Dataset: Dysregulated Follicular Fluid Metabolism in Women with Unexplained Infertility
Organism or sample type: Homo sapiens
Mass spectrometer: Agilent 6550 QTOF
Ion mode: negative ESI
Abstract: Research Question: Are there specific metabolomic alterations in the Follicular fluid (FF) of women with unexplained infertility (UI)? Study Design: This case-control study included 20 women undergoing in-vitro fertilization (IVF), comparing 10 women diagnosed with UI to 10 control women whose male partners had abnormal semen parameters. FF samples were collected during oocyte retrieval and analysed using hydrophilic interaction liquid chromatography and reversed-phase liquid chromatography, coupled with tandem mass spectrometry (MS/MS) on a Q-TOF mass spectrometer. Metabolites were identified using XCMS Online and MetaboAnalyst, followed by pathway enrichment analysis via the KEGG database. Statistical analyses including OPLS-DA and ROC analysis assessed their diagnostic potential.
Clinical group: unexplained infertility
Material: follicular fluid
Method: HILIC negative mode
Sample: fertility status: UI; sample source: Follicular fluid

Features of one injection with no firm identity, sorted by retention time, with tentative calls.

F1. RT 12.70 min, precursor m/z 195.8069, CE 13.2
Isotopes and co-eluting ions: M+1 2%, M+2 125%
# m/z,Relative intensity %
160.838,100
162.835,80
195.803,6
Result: Reads as inorganic or metal-containing ion.

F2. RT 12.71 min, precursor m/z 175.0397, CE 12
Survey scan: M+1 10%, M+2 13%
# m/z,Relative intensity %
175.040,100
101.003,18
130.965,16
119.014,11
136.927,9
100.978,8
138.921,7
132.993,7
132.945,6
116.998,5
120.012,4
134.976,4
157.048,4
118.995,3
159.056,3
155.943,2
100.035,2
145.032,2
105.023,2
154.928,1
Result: The ion is C10H7O3-. A better scan would help confirm this.

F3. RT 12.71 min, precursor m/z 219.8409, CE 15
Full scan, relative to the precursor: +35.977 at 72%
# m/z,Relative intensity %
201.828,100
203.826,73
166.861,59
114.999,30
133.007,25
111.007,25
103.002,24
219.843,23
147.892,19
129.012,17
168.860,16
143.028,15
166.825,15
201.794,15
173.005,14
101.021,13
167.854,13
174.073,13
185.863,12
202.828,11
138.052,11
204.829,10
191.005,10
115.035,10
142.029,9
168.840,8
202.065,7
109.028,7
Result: Reads as inorganic or metal-containing ion. A better scan would help confirm this.

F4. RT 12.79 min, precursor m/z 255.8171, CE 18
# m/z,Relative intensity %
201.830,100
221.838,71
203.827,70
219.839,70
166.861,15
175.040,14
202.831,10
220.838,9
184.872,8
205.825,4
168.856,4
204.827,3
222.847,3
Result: Reads as inorganic or metal-containing ion.

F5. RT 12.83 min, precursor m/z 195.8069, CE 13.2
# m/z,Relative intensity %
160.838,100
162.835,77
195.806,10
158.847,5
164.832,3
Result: Reads as inorganic or metal-containing ion.

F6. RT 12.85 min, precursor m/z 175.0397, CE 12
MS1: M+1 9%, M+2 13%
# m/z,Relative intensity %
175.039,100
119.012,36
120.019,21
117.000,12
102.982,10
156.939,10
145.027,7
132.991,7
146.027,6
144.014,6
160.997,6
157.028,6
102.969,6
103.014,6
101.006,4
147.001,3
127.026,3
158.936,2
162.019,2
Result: The ion is C10H7O3-. A better scan would help confirm this.

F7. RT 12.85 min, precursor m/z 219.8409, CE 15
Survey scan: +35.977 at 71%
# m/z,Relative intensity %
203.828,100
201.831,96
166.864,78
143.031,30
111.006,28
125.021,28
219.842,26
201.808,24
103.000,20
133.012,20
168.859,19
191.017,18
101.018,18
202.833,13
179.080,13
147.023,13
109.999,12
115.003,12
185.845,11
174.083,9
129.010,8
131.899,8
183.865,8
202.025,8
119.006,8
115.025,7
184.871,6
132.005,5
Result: Reads as inorganic or metal-containing ion. A better scan would help confirm this.

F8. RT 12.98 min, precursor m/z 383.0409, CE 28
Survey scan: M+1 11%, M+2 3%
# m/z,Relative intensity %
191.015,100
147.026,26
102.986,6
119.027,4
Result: Possibly a dimer of the ion at 191.015. Formula candidates: C10H16N4O8PS- (score 0.35, explains 100%).

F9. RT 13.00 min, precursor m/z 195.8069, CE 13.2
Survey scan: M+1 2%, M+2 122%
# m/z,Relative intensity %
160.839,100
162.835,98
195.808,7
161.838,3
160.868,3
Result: Reads as inorganic or metal-containing ion.

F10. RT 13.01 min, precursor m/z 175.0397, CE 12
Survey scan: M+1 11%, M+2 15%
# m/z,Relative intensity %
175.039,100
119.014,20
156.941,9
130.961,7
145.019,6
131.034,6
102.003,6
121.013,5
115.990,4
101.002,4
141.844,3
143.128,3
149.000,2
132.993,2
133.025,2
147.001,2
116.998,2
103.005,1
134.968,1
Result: Tentative composition C10H7O3-. A better scan would help confirm this.

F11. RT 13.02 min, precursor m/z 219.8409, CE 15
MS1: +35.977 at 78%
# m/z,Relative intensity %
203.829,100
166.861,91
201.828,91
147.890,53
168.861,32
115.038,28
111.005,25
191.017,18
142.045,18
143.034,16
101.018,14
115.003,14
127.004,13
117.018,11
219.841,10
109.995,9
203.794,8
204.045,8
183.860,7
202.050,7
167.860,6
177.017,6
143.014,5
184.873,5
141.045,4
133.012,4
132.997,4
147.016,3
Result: Reads as inorganic or metal-containing ion.

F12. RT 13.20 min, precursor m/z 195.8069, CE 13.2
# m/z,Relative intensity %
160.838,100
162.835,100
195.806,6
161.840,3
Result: Reads as inorganic or metal-containing ion.

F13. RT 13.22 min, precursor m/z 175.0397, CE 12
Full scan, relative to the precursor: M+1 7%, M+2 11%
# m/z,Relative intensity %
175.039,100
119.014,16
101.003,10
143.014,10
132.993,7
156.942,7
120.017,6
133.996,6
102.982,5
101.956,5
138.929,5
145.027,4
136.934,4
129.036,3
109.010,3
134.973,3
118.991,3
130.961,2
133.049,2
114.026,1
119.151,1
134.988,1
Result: The ion is C10H7O3-. A better scan would help confirm this.

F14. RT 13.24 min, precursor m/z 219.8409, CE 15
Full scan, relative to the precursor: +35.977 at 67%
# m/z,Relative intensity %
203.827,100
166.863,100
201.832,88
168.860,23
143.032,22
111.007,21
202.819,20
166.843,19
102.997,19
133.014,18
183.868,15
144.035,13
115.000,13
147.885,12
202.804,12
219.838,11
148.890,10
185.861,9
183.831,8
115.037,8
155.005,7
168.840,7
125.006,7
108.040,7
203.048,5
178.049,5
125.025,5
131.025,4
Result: Reads as inorganic or metal-containing ion. A better scan would help confirm this.

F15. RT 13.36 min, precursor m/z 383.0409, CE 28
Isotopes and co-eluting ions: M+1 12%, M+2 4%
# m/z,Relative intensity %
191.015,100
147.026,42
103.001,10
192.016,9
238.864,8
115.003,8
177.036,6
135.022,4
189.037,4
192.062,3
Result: Possibly a dimer of the ion at 191.015. Small ions: 115.003 C4H3O4-. Formula candidates: C10H16N4O8PS- (score 0.22, explains 89%).

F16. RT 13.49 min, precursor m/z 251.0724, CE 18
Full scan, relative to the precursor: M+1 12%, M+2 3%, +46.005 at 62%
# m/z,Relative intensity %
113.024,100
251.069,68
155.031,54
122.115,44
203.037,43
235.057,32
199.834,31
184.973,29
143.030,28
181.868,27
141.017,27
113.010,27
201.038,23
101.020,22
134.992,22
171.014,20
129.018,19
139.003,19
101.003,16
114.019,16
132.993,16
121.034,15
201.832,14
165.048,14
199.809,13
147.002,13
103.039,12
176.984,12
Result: Small ions: 113.024 C5H5O3-.

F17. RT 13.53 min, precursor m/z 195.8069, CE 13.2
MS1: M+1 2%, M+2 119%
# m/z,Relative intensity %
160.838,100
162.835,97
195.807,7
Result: Reads as inorganic or metal-containing ion.

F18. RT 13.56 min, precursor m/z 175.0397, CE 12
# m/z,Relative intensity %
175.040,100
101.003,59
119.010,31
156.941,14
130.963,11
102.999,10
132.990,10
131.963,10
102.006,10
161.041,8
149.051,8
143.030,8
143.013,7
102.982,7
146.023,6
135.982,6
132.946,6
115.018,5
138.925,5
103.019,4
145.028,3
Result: Tentative composition C10H7O3-. A better scan would help confirm this.

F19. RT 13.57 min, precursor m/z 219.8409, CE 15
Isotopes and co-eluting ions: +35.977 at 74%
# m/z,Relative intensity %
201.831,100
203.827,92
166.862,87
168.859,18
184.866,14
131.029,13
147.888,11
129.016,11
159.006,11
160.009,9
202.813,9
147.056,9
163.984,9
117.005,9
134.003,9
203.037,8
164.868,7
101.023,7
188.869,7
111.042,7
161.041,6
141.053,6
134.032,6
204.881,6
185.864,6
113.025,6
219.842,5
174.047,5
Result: Reads as inorganic or metal-containing ion.
